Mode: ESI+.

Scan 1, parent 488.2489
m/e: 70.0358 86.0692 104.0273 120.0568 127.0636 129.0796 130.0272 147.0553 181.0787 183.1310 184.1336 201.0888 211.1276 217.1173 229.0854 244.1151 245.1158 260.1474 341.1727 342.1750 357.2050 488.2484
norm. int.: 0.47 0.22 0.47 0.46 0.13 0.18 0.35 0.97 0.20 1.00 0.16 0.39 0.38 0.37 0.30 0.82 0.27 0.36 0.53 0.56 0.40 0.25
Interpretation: Unassigned. Eluted at 132 s.

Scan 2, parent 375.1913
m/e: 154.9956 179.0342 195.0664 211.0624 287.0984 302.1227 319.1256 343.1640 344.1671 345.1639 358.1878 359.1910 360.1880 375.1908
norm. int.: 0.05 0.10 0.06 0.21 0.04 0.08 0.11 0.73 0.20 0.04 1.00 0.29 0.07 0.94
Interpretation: Best ion formula, uncertain: C20H27N2O5+. Another ion of the same compound would help confirm this. Eluted at 275 s.

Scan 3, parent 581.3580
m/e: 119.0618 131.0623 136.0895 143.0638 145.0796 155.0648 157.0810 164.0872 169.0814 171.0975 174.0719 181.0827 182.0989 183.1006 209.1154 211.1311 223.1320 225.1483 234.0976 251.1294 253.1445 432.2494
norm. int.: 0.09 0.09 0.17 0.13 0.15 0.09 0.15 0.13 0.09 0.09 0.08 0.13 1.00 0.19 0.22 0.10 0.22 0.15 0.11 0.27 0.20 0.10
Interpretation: No confident match or formula. Eluted at 270 s.

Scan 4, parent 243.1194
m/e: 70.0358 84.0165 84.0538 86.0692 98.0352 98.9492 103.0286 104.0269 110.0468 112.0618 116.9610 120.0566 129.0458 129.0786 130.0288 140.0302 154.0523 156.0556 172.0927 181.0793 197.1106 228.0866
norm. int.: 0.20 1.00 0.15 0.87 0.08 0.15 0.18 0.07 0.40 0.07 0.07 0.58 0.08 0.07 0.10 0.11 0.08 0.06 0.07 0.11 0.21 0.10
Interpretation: Fragments with one fitting formula: 98.0352 C3H4N3O+. Eluted at 133 s.

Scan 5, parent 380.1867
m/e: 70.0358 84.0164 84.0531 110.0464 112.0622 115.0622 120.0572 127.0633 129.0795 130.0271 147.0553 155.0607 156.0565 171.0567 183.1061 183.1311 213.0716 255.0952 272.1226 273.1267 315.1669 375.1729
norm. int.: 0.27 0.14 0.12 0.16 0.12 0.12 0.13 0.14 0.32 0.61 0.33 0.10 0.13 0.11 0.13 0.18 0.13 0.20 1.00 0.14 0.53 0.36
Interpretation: Fragments with one fitting formula: 155.0607 C10H7N2+. Eluted at 136 s.

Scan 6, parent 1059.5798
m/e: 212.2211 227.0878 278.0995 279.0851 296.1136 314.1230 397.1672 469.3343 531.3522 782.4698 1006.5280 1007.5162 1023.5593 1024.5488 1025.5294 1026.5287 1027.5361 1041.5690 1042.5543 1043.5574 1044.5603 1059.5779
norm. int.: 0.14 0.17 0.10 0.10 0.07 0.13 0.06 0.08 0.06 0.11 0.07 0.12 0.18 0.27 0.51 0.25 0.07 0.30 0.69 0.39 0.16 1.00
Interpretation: Precursor loses H2O to 1041.5690, 2 H2O to 1023.5593. Eluted at 265 s.

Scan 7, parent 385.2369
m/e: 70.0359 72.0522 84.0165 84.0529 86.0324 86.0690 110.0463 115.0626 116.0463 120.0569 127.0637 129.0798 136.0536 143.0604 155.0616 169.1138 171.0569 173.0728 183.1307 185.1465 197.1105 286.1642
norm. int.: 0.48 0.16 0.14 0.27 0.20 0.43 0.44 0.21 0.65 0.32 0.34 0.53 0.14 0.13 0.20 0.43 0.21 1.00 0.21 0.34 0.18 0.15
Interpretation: Fragments with one fitting formula: 143.0604 C9H7N2+. Eluted at 136 s.

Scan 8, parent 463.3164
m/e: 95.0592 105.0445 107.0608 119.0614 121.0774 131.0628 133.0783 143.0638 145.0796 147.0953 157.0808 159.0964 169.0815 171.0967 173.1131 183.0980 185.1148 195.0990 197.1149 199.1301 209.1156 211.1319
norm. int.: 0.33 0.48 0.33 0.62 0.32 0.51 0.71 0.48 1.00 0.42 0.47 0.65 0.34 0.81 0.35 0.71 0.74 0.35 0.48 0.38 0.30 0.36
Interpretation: Fragments with one fitting formula: 107.0608 C6H7N2+, 105.0445 C6H5N2+. Eluted at 277 s.

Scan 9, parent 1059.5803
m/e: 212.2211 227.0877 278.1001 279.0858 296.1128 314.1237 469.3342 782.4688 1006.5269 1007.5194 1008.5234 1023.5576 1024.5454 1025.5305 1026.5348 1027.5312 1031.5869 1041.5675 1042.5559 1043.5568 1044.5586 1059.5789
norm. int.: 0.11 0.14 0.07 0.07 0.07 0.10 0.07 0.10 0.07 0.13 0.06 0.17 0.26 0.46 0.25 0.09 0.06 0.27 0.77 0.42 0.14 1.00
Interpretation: Precursor loses H2O to 1041.5675, 2 H2O to 1023.5576. Eluted at 264 s.

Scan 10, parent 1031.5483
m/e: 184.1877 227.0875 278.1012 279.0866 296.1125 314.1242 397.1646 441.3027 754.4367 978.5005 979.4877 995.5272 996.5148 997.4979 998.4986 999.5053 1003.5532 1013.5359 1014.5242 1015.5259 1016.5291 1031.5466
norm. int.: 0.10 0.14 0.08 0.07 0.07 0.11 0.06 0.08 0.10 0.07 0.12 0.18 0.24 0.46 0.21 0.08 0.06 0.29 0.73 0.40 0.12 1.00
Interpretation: Precursor loses H2O to 1013.5359, 2 H2O to 995.5272. Eluted at 246 s.

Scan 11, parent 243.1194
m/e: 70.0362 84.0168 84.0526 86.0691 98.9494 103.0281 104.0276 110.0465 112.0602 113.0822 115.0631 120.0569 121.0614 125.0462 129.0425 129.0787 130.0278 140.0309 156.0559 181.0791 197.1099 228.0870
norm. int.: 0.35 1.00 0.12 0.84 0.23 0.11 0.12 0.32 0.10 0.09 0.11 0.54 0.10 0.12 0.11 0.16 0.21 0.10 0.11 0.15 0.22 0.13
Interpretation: Fragments with one fitting formula: 113.0822 C4H9N4+. Eluted at 134 s.

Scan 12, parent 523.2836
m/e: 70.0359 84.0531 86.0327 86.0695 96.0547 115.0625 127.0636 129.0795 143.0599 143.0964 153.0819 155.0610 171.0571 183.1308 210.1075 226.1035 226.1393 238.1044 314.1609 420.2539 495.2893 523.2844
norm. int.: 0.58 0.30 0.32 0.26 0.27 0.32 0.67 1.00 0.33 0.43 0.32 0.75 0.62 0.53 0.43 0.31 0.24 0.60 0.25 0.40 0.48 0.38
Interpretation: Fragments with one fitting formula: 143.0599 C9H7N2+. Eluted at 141 s.

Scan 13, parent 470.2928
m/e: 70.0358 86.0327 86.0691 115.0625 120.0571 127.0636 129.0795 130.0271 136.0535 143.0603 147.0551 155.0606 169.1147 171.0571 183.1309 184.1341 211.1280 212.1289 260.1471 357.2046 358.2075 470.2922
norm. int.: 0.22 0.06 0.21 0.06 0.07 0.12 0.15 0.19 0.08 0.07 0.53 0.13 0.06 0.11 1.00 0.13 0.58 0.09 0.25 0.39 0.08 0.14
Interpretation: Fragments with one fitting formula: 155.0606 C10H7N2+, 143.0603 C9H7N2+. Eluted at 144 s.

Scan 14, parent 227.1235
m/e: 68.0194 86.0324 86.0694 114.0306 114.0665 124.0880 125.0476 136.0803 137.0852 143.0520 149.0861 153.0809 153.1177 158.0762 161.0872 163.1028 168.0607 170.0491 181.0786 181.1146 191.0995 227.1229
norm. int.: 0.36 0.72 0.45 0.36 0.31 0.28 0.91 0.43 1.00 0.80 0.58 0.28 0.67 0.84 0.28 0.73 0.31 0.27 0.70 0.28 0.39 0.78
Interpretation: Fragments with one fitting formula: 114.0665 C4H8N3O+. Eluted at 131 s.

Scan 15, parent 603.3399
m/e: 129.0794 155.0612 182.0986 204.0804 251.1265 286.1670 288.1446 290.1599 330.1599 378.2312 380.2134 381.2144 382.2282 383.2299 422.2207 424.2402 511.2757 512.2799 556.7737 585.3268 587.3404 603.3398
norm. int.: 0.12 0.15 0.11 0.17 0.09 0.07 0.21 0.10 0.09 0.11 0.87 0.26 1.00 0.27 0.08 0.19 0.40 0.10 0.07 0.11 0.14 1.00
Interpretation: Precursor loses H2O to 585.3268. Formula candidates: C31H47N4O8+ (score 0.14, explains 81%). Eluted at 271 s.

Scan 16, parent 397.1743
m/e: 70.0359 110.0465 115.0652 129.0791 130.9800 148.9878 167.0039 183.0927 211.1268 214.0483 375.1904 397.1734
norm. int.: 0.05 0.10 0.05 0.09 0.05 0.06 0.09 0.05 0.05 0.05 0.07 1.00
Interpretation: Best ion formula, uncertain: C20H26N2NaO5+. This scan alone may not settle the call. Eluted at 277 s.

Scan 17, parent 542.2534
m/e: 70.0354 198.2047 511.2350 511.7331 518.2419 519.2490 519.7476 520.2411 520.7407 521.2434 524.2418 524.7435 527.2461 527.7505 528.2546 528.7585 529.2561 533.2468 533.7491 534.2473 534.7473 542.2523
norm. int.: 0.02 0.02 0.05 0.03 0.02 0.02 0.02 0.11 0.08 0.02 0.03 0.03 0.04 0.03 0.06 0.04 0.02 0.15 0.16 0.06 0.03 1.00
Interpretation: Precursor loses H2O to 524.2418. Eluted at 254 s.

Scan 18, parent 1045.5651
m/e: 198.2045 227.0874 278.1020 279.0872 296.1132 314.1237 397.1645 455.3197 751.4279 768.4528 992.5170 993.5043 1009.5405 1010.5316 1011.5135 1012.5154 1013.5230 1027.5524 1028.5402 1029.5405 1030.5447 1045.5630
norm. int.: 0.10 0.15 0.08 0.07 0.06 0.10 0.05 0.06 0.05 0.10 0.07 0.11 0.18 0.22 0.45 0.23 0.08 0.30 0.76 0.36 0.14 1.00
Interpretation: Precursor loses H2O to 1027.5524, 2 H2O to 1009.5405. Eluted at 254 s.

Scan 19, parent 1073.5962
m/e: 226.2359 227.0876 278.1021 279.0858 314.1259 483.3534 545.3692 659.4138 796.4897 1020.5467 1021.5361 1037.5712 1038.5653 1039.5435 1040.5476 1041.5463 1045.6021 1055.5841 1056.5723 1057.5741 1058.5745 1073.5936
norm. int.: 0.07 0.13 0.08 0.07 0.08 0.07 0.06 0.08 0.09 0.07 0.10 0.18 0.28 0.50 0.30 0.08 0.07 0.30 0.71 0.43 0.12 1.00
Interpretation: Precursor loses H2O to 1055.5841, 2 H2O to 1037.5712. Eluted at 272 s.

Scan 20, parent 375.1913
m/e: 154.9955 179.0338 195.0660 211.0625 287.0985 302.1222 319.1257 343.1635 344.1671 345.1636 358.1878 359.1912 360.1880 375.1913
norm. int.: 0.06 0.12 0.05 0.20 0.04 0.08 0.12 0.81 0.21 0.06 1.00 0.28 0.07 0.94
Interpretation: Best ion formula, uncertain: C20H27N2O5+. Another ion of the same compound would help confirm this. Eluted at 277 s.

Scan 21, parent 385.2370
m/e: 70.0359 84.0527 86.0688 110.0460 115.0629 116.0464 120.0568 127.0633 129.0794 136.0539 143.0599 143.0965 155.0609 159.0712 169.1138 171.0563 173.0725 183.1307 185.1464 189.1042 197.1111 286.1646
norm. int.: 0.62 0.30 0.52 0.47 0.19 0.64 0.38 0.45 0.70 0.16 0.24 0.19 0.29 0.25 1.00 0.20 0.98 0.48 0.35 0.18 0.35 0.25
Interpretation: Fragments with one fitting formula: 155.0609 C10H7N2+, 143.0599 C9H7N2+. Eluted at 134 s.

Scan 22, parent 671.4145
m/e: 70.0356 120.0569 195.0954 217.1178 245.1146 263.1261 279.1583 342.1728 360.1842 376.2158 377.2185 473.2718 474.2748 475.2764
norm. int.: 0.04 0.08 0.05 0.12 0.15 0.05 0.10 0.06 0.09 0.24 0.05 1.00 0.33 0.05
ion: - - - [C9H17N2O4+] [C11H13N6O+] - [C16H23O4+] - - [C24H28N2O2+•] - [C20H37N6O7+] - -
Interpretation: Best ion formula, uncertain: C35H55N6O7+. This spectrum alone may not be enough to confirm it. Eluted at 204 s.

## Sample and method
Study organism: Skin microbe isolates
MS platform: impact HD
Preparation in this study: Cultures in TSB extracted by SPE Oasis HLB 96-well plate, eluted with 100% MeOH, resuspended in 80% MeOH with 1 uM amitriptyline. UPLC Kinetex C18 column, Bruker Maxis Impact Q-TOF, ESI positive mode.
Medium: TSB
Setting: human skin isolate
Material: culture extract of skin isolate
Extract: SPE HLB, 100% MeOH elution
Study: Human Skin Microbiome Isolates
